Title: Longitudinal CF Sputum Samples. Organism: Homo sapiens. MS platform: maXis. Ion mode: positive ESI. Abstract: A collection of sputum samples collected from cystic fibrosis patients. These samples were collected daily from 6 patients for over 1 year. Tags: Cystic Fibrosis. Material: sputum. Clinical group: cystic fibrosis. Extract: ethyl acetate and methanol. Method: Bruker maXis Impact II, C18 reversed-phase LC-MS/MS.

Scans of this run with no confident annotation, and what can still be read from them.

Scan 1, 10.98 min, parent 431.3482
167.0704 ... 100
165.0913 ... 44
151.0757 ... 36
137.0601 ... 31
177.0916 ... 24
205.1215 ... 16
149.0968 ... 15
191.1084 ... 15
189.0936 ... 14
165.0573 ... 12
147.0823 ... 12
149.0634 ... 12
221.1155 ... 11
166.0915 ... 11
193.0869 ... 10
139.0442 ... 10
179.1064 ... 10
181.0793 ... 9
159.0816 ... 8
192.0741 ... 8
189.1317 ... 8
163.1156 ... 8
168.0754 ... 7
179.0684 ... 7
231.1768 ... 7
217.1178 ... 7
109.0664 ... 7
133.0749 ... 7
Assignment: Tentative composition C28H47O3+. This scan alone may not settle the call. Estimated probability 0.80.

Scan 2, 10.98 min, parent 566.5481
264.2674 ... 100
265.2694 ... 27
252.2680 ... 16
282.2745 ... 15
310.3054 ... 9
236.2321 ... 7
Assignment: Assigned ions: 264.2674 C18H34N+, 252.2680 C17H34N+. Tentatively the lipid Cer 36:1;O2 (C36H71NO3, [M+H]+). Estimated probability 0.64.

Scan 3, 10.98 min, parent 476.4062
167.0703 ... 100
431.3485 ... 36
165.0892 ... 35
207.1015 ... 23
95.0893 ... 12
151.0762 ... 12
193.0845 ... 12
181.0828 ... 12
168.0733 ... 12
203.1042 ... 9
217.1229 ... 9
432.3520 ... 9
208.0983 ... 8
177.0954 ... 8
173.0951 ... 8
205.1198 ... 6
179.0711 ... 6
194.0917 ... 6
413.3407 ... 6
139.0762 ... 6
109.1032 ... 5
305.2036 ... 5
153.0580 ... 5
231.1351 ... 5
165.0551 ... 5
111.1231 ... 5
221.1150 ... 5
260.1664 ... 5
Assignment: Neutral losses: C2H7N to 431.3485. Tentative composition C30H54NO3+. This scan alone may not settle the call. Estimated probability 0.80.
